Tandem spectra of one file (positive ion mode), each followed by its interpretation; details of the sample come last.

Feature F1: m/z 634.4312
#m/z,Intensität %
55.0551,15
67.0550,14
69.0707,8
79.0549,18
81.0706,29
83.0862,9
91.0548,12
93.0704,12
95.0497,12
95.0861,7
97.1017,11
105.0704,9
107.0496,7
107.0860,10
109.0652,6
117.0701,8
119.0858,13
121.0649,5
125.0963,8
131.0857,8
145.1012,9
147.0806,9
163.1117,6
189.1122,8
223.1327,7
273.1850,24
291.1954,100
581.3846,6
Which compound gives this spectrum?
Likely formula C36H56O8 ([M+NH4]+, ion C36H60NO8+). Collision energy 27.5.
Peak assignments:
- 581.3846 C36H53O6+ (loss of 2 H2O + NH3)
- 291.1954 C18H27O3+
- 273.1850 C18H25O2+
- 223.1327 C13H19O3+
- 189.1122 C9H17O4+
- 163.1117 C11H15O+
- 147.0806 C10H11O+
- 145.1012 C11H13+
- 131.0857 C10H11+
- 125.0963 C8H13O+
- 121.0649 C8H9O+
- 119.0858 C9H11+
- 117.0701 C9H9+
- 109.0652 C7H9O+
- 107.0860 C8H11+
- 107.0496 C7H7O+
- 105.0704 C8H9+
- 97.1017 C7H13+
- 95.0861 C7H11+
- 95.0497 C6H7O+
- 93.0704 C7H9+
- 91.0548 C7H7+
- 83.0862 C6H11+
- 81.0706 C6H9+
- 79.0549 C6H7+
- 69.0707 C5H9+
- 67.0550 C5H7+
- 55.0551 C4H7+

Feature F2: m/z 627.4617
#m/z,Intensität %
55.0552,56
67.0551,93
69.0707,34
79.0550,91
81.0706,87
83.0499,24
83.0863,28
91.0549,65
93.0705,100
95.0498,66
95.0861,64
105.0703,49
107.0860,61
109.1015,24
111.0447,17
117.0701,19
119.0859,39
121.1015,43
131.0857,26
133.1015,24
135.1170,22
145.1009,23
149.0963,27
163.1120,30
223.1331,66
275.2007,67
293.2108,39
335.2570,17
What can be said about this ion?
Ion formula probably C39H63O6+. Collision energy 27.5.
Peak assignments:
- 293.2108 C18H29O3+
- 275.2007 C18H27O2+
- 223.1331 C13H19O3+
- 163.1120 C11H15O+
- 149.0963 C10H13O+
- 145.1009 C11H13+
- 135.1170 C10H15+
- 133.1015 C10H13+
- 131.0857 C10H11+
- 121.1015 C9H13+
- 119.0859 C9H11+
- 117.0701 C9H9+
- 111.0447 C6H7O2+
- 109.1015 C8H13+
- 107.0860 C8H11+
- 105.0703 C8H9+
- 95.0861 C7H11+
- 95.0498 C6H7O+
- 93.0705 C7H9+
- 91.0549 C7H7+
- 83.0863 C6H11+
- 83.0499 C5H7O+
- 81.0706 C6H9+
- 79.0550 C6H7+
- 69.0707 C5H9+
- 67.0551 C5H7+
- 55.0552 C4H7+

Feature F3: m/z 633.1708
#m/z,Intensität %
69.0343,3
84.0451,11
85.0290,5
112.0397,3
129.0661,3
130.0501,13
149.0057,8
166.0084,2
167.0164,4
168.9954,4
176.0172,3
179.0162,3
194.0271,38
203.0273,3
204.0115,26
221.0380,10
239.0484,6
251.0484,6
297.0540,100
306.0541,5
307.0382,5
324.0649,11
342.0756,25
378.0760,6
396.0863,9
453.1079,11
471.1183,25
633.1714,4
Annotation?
Precursor loses C6H10O5 to 471.1183, C6H12O6 to 453.1079. By mass alone: 130.0501 C5H8NO3+, 85.0290 C4H5O2+, 84.0451 C4H6NO+. Collision energy 27.5.

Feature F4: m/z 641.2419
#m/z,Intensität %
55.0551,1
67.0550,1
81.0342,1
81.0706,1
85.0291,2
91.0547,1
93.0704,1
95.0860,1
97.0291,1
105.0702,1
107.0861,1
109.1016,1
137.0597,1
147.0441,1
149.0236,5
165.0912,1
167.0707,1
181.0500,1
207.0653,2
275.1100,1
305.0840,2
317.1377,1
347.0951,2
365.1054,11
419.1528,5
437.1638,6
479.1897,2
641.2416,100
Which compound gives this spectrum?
Precursor loses C6H10O5 to 479.1897, C12H20O10 to 317.1377. By mass alone: 109.1016 C8H13+, 107.0861 C8H11+, 105.0702 C8H9+, 97.0291 C5H5O2+, 95.0860 C7H11+, 93.0704 C7H9+, 91.0547 C7H7+, 85.0291 C4H5O2+, 81.0706 C6H9+, 81.0342 C5H5O+. Tentative formulas, best first: C28H42NaO15+ (score 0.49, explains 92%). Collision energy 27.5.

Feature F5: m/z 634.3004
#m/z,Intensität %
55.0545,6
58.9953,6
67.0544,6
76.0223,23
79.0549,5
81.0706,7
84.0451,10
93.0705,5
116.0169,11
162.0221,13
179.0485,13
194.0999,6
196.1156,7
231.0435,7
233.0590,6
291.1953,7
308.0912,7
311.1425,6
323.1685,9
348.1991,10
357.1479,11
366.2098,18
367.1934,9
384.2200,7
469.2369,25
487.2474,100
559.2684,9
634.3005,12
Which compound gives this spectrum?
Likely formula C28H47N3O11S ([M+H]+, ion C28H48N3O11S+). Class: Carboxylic acids and derivatives. Collision energy 27.5.
Peak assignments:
- 634.3005 C28H48N3O11S+ (precursor)
- 559.2684 C26H43N2O9S+ (loss of C2H5NO2)
- 487.2474 C23H39N2O7S+
- 469.2369 C23H37N2O6S+
- 384.2200 C20H34NO4S+
- 366.2098 C20H32NO3S+
- 357.1479 C16H25N2O5S+
- 348.1991 C20H30NO2S+
- 323.1685 C18H27O3S+
- 311.1425 C15H23N2O3S+
- 308.0912 C10H18N3O6S+
- 291.1953 C18H27O3+
- 231.0435 C8H11N2O4S+
- 196.1156 C11H18NS+
- 194.0999 C11H16NS+
- 179.0485 C5H11N2O3S+
- 162.0221 C5H8NO3S+
- 116.0169 C4H6NOS+
- 93.0705 C7H9+
- 84.0451 C4H6NO+
- 81.0706 C6H9+
- 79.0549 C6H7+
- 76.0223 C2H6NS+
- 67.0544 C5H7+
- 58.9953 C2H3S+
- 55.0545 C4H7+

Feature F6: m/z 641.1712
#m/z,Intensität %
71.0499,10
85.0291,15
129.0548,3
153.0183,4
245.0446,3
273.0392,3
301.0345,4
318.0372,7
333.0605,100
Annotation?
[M+H]+ of C28H32O17; probably laricitrin 3-O-rutinoside, COc1cc(-c2oc3cc(O)cc(O)c3c(=O)c2OC2OC(COC3OC(C)C(O)C(O)C3O)C(O)C(O)C2O)cc(O)c1O or a near isomer. Class: Flavonoids. Collision energy 27.5.
Peak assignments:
- 333.0605 C16H13O8+
- 301.0345 C15H9O7+
- 153.0183 C7H5O4+
- 85.0291 C4H5O2+
- 71.0499 C4H7O+

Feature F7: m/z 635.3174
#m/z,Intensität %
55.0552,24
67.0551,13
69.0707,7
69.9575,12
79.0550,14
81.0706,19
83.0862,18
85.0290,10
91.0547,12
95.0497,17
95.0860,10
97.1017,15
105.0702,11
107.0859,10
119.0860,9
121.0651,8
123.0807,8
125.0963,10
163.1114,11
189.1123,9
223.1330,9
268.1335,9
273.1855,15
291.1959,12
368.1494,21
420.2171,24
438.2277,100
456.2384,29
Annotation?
By mass alone: 125.0963 C8H13O+, 123.0807 C8H11O+, 121.0651 C8H9O+, 119.0860 C9H11+, 107.0859 C8H11+, 105.0702 C8H9+, 97.1017 C7H13+, 95.0860 C7H11+, 95.0497 C6H7O+, 91.0547 C7H7+, 85.0290 C4H5O2+, 83.0862 C6H11+, 81.0706 C6H9+, 79.0550 C6H7+. Collision energy 27.5.

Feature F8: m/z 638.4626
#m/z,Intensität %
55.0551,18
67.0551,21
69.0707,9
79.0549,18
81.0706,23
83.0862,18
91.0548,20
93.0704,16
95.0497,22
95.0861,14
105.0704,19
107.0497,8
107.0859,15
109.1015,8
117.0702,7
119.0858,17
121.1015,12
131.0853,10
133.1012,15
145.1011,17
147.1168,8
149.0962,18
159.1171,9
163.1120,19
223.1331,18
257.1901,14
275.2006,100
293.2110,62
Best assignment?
Likely formula C36H60O8 ([M+NH4]+, ion C36H64NO8+). Collision energy 27.5.
Peak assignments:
- 293.2110 C18H29O3+
- 275.2006 C18H27O2+
- 257.1901 C18H25O+
- 223.1331 C13H19O3+
- 163.1120 C11H15O+
- 159.1171 C12H15+
- 149.0962 C10H13O+
- 147.1168 C11H15+
- 145.1011 C11H13+
- 133.1012 C10H13+
- 131.0853 C10H11+
- 121.1015 C9H13+
- 119.0858 C9H11+
- 117.0702 C9H9+
- 109.1015 C8H13+
- 107.0859 C8H11+
- 107.0497 C7H7O+
- 105.0704 C8H9+
- 95.0861 C7H11+
- 95.0497 C6H7O+
- 93.0704 C7H9+
- 91.0548 C7H7+
- 83.0862 C6H11+
- 81.0706 C6H9+
- 79.0549 C6H7+
- 69.0707 C5H9+
- 67.0551 C5H7+
- 55.0551 C4H7+

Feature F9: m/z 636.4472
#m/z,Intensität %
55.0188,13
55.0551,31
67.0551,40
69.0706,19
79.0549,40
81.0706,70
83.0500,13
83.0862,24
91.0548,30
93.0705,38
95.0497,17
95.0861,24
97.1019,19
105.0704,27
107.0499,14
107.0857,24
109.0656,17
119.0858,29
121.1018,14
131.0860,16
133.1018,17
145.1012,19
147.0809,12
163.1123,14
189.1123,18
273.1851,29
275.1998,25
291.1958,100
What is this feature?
Likely formula C36H58O8 ([M+NH4]+, ion C36H62NO8+). Collision energy 27.5.
Peak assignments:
- 291.1958 C18H27O3+
- 273.1851 C18H25O2+
- 189.1123 C9H17O4+
- 163.1123 C11H15O+
- 147.0809 C10H11O+
- 145.1012 C11H13+
- 133.1018 C10H13+
- 131.0860 C10H11+
- 121.1018 C9H13+
- 119.0858 C9H11+
- 109.0656 C7H9O+
- 107.0857 C8H11+
- 107.0499 C7H7O+
- 105.0704 C8H9+
- 97.1019 C7H13+
- 95.0861 C7H11+
- 95.0497 C6H7O+
- 93.0705 C7H9+
- 91.0548 C7H7+
- 83.0862 C6H11+
- 83.0500 C5H7O+
- 81.0706 C6H9+
- 79.0549 C6H7+
- 69.0706 C5H9+
- 67.0551 C5H7+
- 55.0551 C4H7+
- 55.0188 C3H3O+

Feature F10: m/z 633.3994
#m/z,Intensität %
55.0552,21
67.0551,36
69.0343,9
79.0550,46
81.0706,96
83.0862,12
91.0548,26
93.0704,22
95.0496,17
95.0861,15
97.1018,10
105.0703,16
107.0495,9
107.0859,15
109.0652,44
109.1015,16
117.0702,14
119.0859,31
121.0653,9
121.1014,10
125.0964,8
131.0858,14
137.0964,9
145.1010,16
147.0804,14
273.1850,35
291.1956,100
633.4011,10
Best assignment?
Tentative formulas, best first: C36H57O9+ (score 0.61, explains 90%). Top candidate: [M+H]+ of C36H56O9. Assuming C36H57O9+: fragments: 291.1956 C18H27O3+, 273.1850 C18H25O2+, 147.0804 C10H11O+, 145.1010 C11H13+, 137.0964 C9H13O+, 131.0858 C10H11+, 125.0964 C8H13O+, 121.1014 C9H13+, 121.0653 C8H9O+, 119.0859 C9H11+, 117.0702 C9H9+, 109.1015 C8H13+, 109.0652 C7H9O+, 107.0859 C8H11+, 107.0495 C7H7O+, 105.0703 C8H9+, 97.1018 C7H13+, 95.0861 C7H11+, 95.0496 C6H7O+, 93.0704 C7H9+, 91.0548 C7H7+, 83.0862 C6H11+, 81.0706 C6H9+, 79.0550 C6H7+, 69.0343 C4H5O+, 67.0551 C5H7+, 55.0552 C4H7+. Collision energy 27.5.

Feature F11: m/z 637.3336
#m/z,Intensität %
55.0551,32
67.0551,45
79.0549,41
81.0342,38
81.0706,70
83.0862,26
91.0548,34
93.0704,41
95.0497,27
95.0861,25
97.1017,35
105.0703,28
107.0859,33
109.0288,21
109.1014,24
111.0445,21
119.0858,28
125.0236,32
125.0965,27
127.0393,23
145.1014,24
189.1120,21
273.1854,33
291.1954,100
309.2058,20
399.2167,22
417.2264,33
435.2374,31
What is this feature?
By mass alone: 145.1014 C11H13+, 127.0393 C6H7O3+, 125.0965 C8H13O+, 125.0236 C6H5O3+, 119.0858 C9H11+, 111.0445 C6H7O2+, 109.1014 C8H13+, 109.0288 C6H5O2+, 107.0859 C8H11+, 105.0703 C8H9+, 97.1017 C7H13+, 95.0861 C7H11+, 95.0497 C6H7O+, 93.0704 C7H9+, 91.0548 C7H7+, 83.0862 C6H11+, 81.0706 C6H9+, 81.0342 C5H5O+, 79.0549 C6H7+. Commonly read as 91.0548 (benzyl or tropylium), though other structures fit. Collision energy 27.5.

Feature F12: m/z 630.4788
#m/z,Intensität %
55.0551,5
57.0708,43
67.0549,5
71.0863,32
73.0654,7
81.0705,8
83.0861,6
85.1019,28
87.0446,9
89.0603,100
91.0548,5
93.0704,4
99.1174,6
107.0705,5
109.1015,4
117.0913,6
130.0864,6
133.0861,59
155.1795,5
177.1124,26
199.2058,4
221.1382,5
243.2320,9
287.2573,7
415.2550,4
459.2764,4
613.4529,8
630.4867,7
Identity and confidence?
Tentatively CCCCCCCCCCCOCCOCCOCCOCCOCCOCCOCCOCCOCCOCCO or a related isomer (C31H64O11, [M+NH4]+). Class: Organooxygen compounds. Collision energy 27.5.
Peak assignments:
- 630.4867 C31H68NO11+ (precursor)
- 613.4529 C31H65O11+ (loss of NH3)
- 243.2320 C15H31O2+
- 221.1382 C10H21O5+
- 177.1124 C8H17O4+
- 155.1795 C11H23+
- 133.0861 C6H13O3+
- 117.0913 C6H13O2+
- 107.0705 C4H11O3+
- 99.1174 C7H15+
- 93.0704 C7H9+
- 91.0548 C7H7+
- 89.0603 C4H9O2+
- 87.0446 C4H7O2+
- 85.1019 C6H13+
- 83.0861 C6H11+
- 81.0705 C6H9+
- 73.0654 C4H9O+
- 71.0863 C5H11+
- 67.0549 C5H7+
- 57.0708 C4H9+
- 55.0551 C4H7+
Chance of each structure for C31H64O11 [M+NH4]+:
- 59% CCCCCCCCCCCOCCOCCOCCOCCOCCOCCOCCOCCOCCOCCO
- 41% none of these

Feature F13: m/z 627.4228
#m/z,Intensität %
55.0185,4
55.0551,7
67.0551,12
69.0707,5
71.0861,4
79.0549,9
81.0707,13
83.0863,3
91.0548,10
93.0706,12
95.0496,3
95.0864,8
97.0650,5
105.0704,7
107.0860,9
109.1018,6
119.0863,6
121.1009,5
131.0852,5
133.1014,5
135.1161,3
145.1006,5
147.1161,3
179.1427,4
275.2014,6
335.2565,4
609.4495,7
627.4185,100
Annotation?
By mass alone: 133.1014 C10H13+, 121.1009 C9H13+, 119.0863 C9H11+, 109.1018 C8H13+, 107.0860 C8H11+, 105.0704 C8H9+, 97.0650 C6H9O+, 95.0496 C6H7O+, 93.0706 C7H9+, 91.0548 C7H7+, 79.0549 C6H7+, 71.0861 C5H11+, 55.0185 C3H3O+. Commonly read as 91.0548 (benzyl or tropylium), though other structures fit. Collision energy 27.5.

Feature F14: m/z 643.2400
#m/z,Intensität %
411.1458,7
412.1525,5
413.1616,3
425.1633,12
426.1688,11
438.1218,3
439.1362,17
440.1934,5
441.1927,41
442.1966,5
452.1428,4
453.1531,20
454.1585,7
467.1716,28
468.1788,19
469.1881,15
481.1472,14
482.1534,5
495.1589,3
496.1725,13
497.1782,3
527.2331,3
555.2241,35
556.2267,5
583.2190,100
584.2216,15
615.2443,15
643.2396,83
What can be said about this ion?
Ion formula probably C34H35N4O9+. Collision energy 27.5.
Peak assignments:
- 643.2396 C34H35N4O9+ (precursor)
- 615.2443 C33H35N4O8+ (loss of CO)
- 583.2190 C32H31N4O7+ (loss of C2H4O2)
- 555.2241 C31H31N4O6+ (loss of C3H4O3)
- 496.1725 C25H26N3O8+
- 453.1531 C23H23N3O7+•

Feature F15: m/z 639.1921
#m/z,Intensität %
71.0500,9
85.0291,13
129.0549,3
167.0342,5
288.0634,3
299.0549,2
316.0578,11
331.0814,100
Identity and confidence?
Likely formula C29H34O16 ([M+H]+, ion C29H35O16+). Class: Flavonoids. Collision energy 27.5.
Peak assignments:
- 331.0814 C17H15O7+
- 316.0578 C16H12O7+•
- 167.0342 C8H7O4+
- 85.0291 C4H5O2+
- 71.0500 C4H7O+
Chance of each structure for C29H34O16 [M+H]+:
- 8% Rhamnazin 3-rutinoside, COc1cc(O)c2c(=O)c(OC3OC(COC4OC(C)C(O)C(O)C4O)C(O)C(O)C3O)c(-c3ccc(O)c(OC)c3)oc2c1
- 3% Ombuoside, COc1cc(O)c2c(=O)c(OC3OC(COC4OC(C)C(O)C(O)C4O)C(O)C(O)C3O)c(-c3ccc(OC)c(O)c3)oc2c1
- 89% none of these

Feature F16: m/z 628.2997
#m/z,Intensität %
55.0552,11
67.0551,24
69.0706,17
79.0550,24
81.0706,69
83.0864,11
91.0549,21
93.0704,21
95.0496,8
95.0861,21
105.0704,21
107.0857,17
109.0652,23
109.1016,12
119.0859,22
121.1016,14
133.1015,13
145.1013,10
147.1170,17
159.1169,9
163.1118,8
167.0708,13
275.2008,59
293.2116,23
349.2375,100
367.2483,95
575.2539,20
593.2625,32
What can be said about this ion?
Precursor loses H2O + NH3 to 593.2625. By mass alone: 167.0708 C9H11O3+, 163.1118 C11H15O+, 159.1169 C12H15+, 147.1170 C11H15+, 145.1013 C11H13+, 133.1015 C10H13+, 121.1016 C9H13+, 119.0859 C9H11+, 109.1016 C8H13+, 109.0652 C7H9O+, 107.0857 C8H11+, 105.0704 C8H9+, 95.0861 C7H11+, 95.0496 C6H7O+, 93.0704 C7H9+, 91.0549 C7H7+, 81.0706 C6H9+, 79.0550 C6H7+. Commonly read as 91.0549 (benzyl or tropylium), though other structures fit. Tentative formulas, best first: C34H43N3NaO7+ (score 0.08, explains 92%). Collision energy 27.5.

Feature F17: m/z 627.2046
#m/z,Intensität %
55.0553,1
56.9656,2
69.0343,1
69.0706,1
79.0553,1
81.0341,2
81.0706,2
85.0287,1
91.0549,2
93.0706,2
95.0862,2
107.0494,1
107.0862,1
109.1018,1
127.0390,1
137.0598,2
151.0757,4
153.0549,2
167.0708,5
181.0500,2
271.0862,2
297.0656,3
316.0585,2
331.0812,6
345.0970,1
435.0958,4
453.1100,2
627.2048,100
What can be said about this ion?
By mass alone: 167.0708 C9H11O3+, 153.0549 C8H9O3+, 151.0757 C9H11O2+, 127.0390 C6H7O3+, 109.1018 C8H13+, 107.0862 C8H11+, 107.0494 C7H7O+, 95.0862 C7H11+, 93.0706 C7H9+, 91.0549 C7H7+, 85.0287 C4H5O2+, 81.0706 C6H9+, 81.0341 C5H5O+, 69.0706 C5H9+. Commonly read as 91.0549 (benzyl or tropylium), though other structures fit. Collision energy 27.5.

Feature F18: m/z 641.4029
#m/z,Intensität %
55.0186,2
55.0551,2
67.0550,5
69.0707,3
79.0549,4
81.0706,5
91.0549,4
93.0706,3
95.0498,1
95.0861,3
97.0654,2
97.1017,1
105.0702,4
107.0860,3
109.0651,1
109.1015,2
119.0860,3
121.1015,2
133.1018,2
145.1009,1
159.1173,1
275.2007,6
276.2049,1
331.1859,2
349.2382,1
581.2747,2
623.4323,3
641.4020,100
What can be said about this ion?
Ion formula probably C36H58NaO8+. Collision energy 27.5.
Peak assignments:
- 641.4020 C36H58NaO8+ (precursor)
- 349.2382 C21H33O4+
- 275.2007 C18H27O2+
- 159.1173 C12H15+
- 145.1009 C11H13+
- 133.1018 C10H13+
- 121.1015 C9H13+
- 119.0860 C9H11+
- 109.1015 C8H13+
- 109.0651 C7H9O+
- 107.0860 C8H11+
- 105.0702 C8H9+
- 97.1017 C7H13+
- 97.0654 C6H9O+
- 95.0861 C7H11+
- 95.0498 C6H7O+
- 93.0706 C7H9+
- 91.0549 C7H7+
- 81.0706 C6H9+
- 79.0549 C6H7+
- 69.0707 C5H9+
- 67.0550 C5H7+
- 55.0551 C4H7+
- 55.0186 C3H3O+

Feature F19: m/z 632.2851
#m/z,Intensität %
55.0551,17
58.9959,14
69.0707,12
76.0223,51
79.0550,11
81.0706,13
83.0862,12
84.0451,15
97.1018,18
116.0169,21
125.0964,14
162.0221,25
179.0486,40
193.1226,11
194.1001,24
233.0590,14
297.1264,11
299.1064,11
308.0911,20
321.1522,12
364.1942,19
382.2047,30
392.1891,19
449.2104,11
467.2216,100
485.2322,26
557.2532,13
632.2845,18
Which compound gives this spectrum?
Precursor loses C2H5NO2 to 557.2532. By mass alone: 125.0964 C8H13O+, 97.1018 C7H13+, 84.0451 C4H6NO+, 83.0862 C6H11+, 81.0706 C6H9+, 79.0550 C6H7+. Collision energy 27.5.

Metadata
Species named by the depositors: Macadamia ternifolia
Mass spectrometer: Q Exactive
Dataset: Reference metabolome of Macadamia ternifolia, several tissues, redundant spectra removed
